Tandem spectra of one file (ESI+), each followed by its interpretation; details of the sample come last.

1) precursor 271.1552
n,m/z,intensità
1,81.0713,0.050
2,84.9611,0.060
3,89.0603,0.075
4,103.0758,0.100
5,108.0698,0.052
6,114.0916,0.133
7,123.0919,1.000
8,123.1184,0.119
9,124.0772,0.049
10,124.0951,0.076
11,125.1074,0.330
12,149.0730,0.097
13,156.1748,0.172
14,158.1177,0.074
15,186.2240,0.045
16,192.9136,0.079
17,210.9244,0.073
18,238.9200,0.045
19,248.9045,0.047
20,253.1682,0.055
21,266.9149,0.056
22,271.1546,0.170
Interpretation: C15H19N4O+; most likely C15H18N4O as [M+H]+. No structure assigned. Likely class: Benzene and substituted derivatives. Estimated probability 0.85. It comes off at 106 s.
Possible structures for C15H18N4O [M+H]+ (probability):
1,3-bis(5-amino-2-methylphenyl)urea, Cc1ccc(N)cc1NC(=O)Nc1cc(N)ccc1C (0.32)
1,3-bis(3-amino-4-methylphenyl)urea, Cc1ccc(NC(=O)Nc2ccc(C)c(N)c2)cc1N (0.12)
none of these (0.56)
Fragment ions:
271.1546 precursor
149.0730 C8H9N2O+ (loss of C7H10N2)
125.1074 C7H13N2+ (loss of C8H6N2O)
124.0772 C7H10NO+ (loss of C8H9N3)
123.1184 C9H15+ (loss of C6H4N4O)
123.0919 C7H11N2+ (loss of C8H8N2O)
114.0916 C6H12NO+ (loss of C9H7N3)
81.0713 C6H9+ (loss of C9H10N4O)

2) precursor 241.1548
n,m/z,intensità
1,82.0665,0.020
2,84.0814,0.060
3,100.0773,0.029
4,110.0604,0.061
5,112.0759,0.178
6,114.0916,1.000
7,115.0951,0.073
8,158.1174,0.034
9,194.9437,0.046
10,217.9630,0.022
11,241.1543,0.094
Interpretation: C12H21N2O3+; most likely C12H20N2O3 as [M+H]+. No structure assigned. Estimated probability 0.86. It comes off at 107 s.
Fragment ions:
241.1543 precursor
114.0916 C6H12NO+ (loss of C6H9NO2)
112.0759 C6H10NO+ (loss of C6H11NO2)
110.0604 C6H8NO+ (loss of C6H13NO2)
84.0814 C5H10N+ (loss of C7H11NO3)

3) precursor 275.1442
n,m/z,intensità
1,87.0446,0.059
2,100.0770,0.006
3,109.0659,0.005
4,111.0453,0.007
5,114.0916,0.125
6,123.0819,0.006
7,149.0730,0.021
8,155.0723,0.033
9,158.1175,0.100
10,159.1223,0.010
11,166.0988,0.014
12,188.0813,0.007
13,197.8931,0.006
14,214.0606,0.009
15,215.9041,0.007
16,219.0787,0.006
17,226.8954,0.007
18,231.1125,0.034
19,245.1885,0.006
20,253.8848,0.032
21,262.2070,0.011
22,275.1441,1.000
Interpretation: Ion formula probably C11H24NaO6+. This ion alone may not settle the call. It comes off at 108 s.

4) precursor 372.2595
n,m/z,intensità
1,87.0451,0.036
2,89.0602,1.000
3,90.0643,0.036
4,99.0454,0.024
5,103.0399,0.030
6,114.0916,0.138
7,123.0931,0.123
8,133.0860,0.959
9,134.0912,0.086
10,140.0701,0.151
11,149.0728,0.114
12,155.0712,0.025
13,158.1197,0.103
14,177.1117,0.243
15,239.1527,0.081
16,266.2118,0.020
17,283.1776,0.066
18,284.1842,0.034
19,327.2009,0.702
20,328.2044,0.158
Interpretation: C16H38NO8+; most likely C16H34O8 as [M+NH4]+. No structure assigned. Likely class: Organooxygen compounds. Estimated probability 0.85. It comes off at 109 s.
Possible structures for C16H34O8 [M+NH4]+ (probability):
CCOCCOCCOCCOCCOCCOCCOCCO (0.30)
CCC(O)COCCOCCOCCOCCOCCOCCO (0.05)
none of these (0.65)
Fragment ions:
327.2009 C14H31O8+ (loss of C2H7N)
283.1776 C12H27O7+ (loss of C4H11NO)
177.1117 C8H17O4+ (loss of C8H21NO4)
158.1197 C8H16NO2+
133.0860 C6H13O3+
89.0602 C4H9O2+

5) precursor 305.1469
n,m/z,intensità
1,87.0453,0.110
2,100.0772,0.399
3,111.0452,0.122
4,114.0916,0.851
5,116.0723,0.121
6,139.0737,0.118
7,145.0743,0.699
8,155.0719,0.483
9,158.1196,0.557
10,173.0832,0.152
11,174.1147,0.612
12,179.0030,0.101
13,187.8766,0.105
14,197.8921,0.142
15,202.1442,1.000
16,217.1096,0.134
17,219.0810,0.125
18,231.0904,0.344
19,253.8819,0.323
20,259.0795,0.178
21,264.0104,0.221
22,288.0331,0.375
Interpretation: By mass alone: 158.1196 C8H16NO2+, 116.0723 C5H10NO2+, 87.0453 C4H7O2+. No formula scored well. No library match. It comes off at 114 s.

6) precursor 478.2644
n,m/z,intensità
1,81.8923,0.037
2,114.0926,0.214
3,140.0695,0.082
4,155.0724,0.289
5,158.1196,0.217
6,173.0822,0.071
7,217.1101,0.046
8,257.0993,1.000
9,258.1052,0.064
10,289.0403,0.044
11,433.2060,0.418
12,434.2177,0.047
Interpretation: Mass differences fit C2H7N to 433.2060. By mass alone: 158.1196 C8H16NO2+. No formula scored well. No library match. It comes off at 114 s.

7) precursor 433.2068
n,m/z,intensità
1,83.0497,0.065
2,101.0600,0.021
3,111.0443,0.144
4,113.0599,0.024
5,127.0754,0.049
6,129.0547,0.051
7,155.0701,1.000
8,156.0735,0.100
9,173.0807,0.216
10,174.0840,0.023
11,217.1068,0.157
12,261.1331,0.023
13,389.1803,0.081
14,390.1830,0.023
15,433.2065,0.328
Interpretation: Tentatively 1,4,7,14,17,20-hexaoxacyclohexacosane-8,13,21,26-tetrone, O=C1CCCCC(=O)OCCOCCOC(=O)CCCCC(=O)OCCOCCO1 (C20H32O10, [M+H]+). Estimated probability 0.67. It comes off at 114 s.
Possible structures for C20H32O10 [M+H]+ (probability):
1,4,7,14,17,20-hexaoxacyclohexacosane-8,13,21,26-tetrone, O=C1CCCCC(=O)OCCOCCOC(=O)CCCCC(=O)OCCOCCO1 (0.67)
none of these (0.33)
Fragment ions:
433.2065 precursor
389.1803 C18H29O9+ (loss of C2H4O)
217.1068 C10H17O5+
129.0547 C6H9O3+
127.0754 C7H11O2+
111.0443 C6H7O2+
83.0497 C5H7O+

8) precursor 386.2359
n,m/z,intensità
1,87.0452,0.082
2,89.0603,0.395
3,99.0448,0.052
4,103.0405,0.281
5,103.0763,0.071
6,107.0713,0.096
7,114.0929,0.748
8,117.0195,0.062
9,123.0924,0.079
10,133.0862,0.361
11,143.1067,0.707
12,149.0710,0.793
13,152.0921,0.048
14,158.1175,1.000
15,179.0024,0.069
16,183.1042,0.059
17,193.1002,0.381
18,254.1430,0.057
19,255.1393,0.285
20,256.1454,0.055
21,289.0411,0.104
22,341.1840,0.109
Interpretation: By mass alone: 89.0603 C4H9O2+, 87.0452 C4H7O2+. No formula scored well. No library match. It comes off at 115 s.

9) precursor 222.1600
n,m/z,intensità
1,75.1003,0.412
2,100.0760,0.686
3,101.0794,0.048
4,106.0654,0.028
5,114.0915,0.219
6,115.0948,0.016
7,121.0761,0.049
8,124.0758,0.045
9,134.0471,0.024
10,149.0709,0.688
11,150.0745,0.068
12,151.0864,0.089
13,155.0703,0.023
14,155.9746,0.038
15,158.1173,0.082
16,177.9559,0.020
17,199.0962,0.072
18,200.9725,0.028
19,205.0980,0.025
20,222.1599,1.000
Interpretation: C12H20N3O+; most likely C12H19N3O as [M+H]+. No structure assigned. Estimated probability 0.87. It comes off at 115 s.
Possible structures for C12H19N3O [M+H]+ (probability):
3-(5-amino-2-methylphenyl)-1,1-diethylurea, CCN(CC)C(=O)Nc1cc(N)ccc1C (0.05)
3-(3-amino-4-methylphenyl)-1,1-diethylurea, CCN(CC)C(=O)Nc1ccc(C)c(N)c1 (0.05)
3-(3-amino-2-methylphenyl)-1,1-diethylurea, CCN(CC)C(=O)Nc1cccc(N)c1C (0.04)
none of these (0.86)
Fragment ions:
222.1599 precursor
151.0864 C8H11N2O+ (loss of C4H9N)
149.0709 C8H9N2O+ (loss of C4H11N)
124.0758 C7H10NO+ (loss of C5H10N2)
121.0761 C7H9N2+ (loss of C5H11NO)
114.0915 C6H12NO+ (loss of C6H8N2)
106.0654 C7H8N+ (loss of C5H12N2O)
100.0760 C5H10NO+ (loss of C7H10N2)

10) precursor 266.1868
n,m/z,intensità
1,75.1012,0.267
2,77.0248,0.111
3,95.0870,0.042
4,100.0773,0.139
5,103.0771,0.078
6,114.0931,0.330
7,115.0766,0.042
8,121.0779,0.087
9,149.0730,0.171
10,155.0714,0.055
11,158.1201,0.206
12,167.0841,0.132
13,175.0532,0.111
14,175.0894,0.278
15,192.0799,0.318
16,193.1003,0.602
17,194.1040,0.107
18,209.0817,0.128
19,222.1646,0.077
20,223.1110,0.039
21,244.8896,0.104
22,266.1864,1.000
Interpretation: Ion formula C14H24N3O2+; adduct and structure open. A better scan would help confirm this. Some main peaks are unassigned, so the spectrum may be mixed. It comes off at 116 s.

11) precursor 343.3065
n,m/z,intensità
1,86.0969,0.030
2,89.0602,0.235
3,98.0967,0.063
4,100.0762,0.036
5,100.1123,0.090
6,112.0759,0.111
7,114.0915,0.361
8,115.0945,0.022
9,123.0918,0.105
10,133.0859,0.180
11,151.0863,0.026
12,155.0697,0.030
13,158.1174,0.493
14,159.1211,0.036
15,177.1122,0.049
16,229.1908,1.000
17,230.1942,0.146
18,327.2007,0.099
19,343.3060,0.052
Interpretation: By mass alone: 100.1123 C6H14N+, 98.0967 C6H12N+, 89.0602 C4H9O2+. No formula scored well. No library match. It comes off at 117 s.

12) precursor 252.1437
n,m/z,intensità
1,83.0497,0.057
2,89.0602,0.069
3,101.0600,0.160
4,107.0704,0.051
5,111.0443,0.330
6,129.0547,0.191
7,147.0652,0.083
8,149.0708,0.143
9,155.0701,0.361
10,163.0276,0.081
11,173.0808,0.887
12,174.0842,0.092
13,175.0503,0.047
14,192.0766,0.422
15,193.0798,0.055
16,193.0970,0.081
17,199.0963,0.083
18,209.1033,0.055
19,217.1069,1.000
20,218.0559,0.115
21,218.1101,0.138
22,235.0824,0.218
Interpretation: Tentatively 6-[2-(2-hydroxyethoxy)ethoxy]-6-oxohexanoic acid, O=C(O)CCCCC(=O)OCCOCCO or a related isomer (C10H18O6, [M+NH4]+). Estimated probability 0.52. It comes off at 117 s.
Possible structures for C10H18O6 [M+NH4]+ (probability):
6-[2-(2-hydroxyethoxy)ethoxy]-6-oxohexanoic acid, O=C(O)CCCCC(=O)OCCOCCO (0.41)
bis(2-hydroxyethyl) hexanedioate, O=C(CCCCC(=O)OCCO)OCCO (0.22)
bis(2-hydroxyethyl) 3-methylpentanedioate, CC(CC(=O)OCCO)CC(=O)OCCO (0.04)
none of these (0.33)
Fragment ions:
217.1069 C10H17O5+ (loss of H2O + NH3)
209.1033 C8H17O6+ (loss of C2H5N)
199.0963 C10H15O4+ (loss of 2 H2O + NH3)
147.0652 C6H11O4+ (loss of C4H11NO2)
129.0547 C6H9O3+ (loss of C4H13NO3)
111.0443 C6H7O2+ (loss of C4H15NO4)
107.0704 C4H11O3+ (loss of C6H11NO3)
101.0600 C5H9O2+ (loss of C5H13NO4)
89.0602 C4H9O2+ (loss of C6H13NO4)
83.0497 C5H7O+ (loss of C5H15NO5)

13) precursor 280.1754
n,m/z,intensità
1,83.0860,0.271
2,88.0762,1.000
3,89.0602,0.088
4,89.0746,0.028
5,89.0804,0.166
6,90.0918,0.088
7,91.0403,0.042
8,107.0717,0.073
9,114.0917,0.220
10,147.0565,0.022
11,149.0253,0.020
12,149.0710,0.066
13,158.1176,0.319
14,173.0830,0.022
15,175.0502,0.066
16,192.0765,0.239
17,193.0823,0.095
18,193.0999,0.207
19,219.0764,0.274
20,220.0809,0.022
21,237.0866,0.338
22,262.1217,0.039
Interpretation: Ion formula probably C12H26NO6+. A better scan would help confirm this. Estimated probability 0.73. It comes off at 119 s.
Fragment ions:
158.1176 C8H16NO2+ (loss of C4H10O4)
107.0717 C4H11O3+ (loss of C8H15NO3)
91.0403 C3H7O3+ (loss of C9H19NO3)
89.0602 C4H9O2+ (loss of C8H17NO4)
83.0860 C6H11+ (loss of C6H15NO6)

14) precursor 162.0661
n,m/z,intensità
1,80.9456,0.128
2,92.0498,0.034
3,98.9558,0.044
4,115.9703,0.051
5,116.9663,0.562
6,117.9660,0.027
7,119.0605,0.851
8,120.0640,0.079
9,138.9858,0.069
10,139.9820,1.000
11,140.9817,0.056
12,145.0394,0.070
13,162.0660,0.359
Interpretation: C8H8N3O+; most likely C8H7N3O as [M+H]+. No structure assigned. Some main peaks are unassigned, so the spectrum may be mixed. It comes off at 119 s.

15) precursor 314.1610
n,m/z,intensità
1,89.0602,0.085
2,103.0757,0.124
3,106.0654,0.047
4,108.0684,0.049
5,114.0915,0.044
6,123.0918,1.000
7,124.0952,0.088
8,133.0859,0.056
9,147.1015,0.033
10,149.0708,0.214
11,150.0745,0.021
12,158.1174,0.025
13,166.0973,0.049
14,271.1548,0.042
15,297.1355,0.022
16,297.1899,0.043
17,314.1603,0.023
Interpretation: Ion formula probably C16H20N5O2+. Estimated probability 0.75. It comes off at 120 s.
Fragment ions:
314.1603 precursor
271.1548 C15H19N4O+ (loss of HNCO)
166.0973 C8H12N3O+ (loss of C8H8N2O)
149.0708 C8H9N2O+ (loss of C8H11N3O)
123.0918 C7H11N2+ (loss of C9H9N3O2)
114.0915 C6H12NO+
106.0654 C7H8N+
103.0757 C5H11O2+

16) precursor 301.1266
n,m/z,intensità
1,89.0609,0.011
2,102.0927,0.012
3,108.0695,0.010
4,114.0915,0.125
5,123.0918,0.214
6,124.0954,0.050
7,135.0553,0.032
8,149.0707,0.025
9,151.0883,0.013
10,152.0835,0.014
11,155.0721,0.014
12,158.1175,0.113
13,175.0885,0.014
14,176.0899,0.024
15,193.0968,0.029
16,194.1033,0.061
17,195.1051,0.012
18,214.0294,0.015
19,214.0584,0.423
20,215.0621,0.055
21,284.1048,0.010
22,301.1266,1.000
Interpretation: Ion formula C12H22NaO7+; adduct and structure open. This ion alone may not settle the call. It comes off at 120 s.

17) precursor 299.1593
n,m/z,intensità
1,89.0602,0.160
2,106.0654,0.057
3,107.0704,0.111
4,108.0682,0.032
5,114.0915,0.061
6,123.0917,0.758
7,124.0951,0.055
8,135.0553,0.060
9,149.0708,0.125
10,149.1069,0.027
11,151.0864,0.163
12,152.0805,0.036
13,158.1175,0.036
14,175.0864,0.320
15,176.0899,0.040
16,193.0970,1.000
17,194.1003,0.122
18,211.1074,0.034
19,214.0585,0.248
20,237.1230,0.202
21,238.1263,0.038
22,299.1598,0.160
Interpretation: Ion formula probably C14H23N2O5+. Estimated probability 0.81. It comes off at 120 s.
Fragment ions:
299.1598 precursor
237.1230 C12H17N2O3+ (loss of C2H6O2)
193.0970 C10H13N2O2+ (loss of C4H10O3)
151.0864 C8H11N2O+ (loss of C6H12O4)
149.0708 C8H9N2O+ (loss of C6H14O4)
135.0553 C7H7N2O+ (loss of C7H16O4)
123.0917 C7H11N2+ (loss of C7H12O5)
114.0915 C6H12NO+ (loss of C8H11NO4)
107.0704 C4H11O3+ (loss of C10H12N2O2)
106.0654 C7H8N+ (loss of C7H15NO5)
89.0602 C4H9O2+

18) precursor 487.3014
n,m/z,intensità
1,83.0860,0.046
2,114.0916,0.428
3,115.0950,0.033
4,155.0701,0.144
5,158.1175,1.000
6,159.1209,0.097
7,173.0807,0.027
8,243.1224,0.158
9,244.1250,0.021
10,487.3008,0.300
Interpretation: Formula candidates: C24H43N2O8+, score 0.31. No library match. It comes off at 122 s.

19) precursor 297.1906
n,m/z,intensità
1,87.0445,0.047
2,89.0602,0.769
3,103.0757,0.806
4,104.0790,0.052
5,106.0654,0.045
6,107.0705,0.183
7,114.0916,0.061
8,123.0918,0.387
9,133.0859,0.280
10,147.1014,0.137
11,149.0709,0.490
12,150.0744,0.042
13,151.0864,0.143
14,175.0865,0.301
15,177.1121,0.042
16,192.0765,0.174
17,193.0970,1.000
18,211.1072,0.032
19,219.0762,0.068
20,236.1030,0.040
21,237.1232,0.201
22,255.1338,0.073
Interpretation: Ion formula C13H29O7+; adduct and structure open. Some main peaks are unassigned, so the spectrum may be mixed. It comes off at 122 s.

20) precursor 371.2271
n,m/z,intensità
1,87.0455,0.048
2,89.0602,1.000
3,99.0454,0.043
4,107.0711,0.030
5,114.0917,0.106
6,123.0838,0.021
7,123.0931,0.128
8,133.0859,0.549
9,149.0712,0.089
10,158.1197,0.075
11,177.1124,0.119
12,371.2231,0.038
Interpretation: Likely Octaethylene glycol, OCCOCCOCCOCCOCCOCCOCCOCCO (C16H34O9, [M+H]+). Likely class: Organooxygen compounds. Estimated probability 0.89. It comes off at 122 s.
Possible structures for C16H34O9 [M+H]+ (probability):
Octaethylene glycol, OCCOCCOCCOCCOCCOCCOCCOCCO (0.89)
none of these (0.11)
Fragment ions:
177.1124 C8H17O4+ (piece *CCOCCOCCOCCO)
133.0859 C6H13O3+ (piece *CCOCCOCCO)
99.0454 C5H7O2+
89.0602 C4H9O2+ (piece *CCOCCO)
87.0455 C4H7O2+

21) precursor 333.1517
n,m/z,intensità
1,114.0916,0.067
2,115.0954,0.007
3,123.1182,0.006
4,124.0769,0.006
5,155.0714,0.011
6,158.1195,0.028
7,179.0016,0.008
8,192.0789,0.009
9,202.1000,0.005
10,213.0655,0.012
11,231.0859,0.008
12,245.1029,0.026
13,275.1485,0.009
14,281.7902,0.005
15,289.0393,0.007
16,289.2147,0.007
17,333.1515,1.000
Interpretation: Ion formula probably C13H26NaO8+. It comes off at 122 s.

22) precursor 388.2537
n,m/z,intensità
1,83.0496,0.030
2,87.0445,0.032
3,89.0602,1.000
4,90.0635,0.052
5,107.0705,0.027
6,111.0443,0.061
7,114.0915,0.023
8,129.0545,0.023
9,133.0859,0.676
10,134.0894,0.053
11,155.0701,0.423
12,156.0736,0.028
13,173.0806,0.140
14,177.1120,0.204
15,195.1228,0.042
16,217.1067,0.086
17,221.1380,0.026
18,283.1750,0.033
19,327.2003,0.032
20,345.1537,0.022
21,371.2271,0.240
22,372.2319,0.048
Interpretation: Tentatively Octaethylene glycol, OCCOCCOCCOCCOCCOCCOCCOCCO (C16H34O9, [M+NH4]+). Likely class: Organooxygen compounds. Estimated probability 0.54. It comes off at 123 s.
Possible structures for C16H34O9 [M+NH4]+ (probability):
Octaethylene glycol, OCCOCCOCCOCCOCCOCCOCCOCCO (0.54)
none of these (0.46)
Fragment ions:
371.2271 C16H35O9+ (loss of NH3)
195.1228 C8H19O5+ (loss of C8H19NO4)
177.1120 C8H17O4+
133.0859 C6H13O3+
111.0443 C6H7O2+
89.0602 C4H9O2+

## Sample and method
Organism: Homo sapiens
Instrument: Q Exactive
This injection: blank or medium control
Study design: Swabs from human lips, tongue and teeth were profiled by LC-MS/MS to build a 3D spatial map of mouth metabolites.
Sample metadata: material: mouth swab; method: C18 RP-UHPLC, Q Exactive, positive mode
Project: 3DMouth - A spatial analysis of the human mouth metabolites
Tags: Human, Swab, Mouth, Teeth
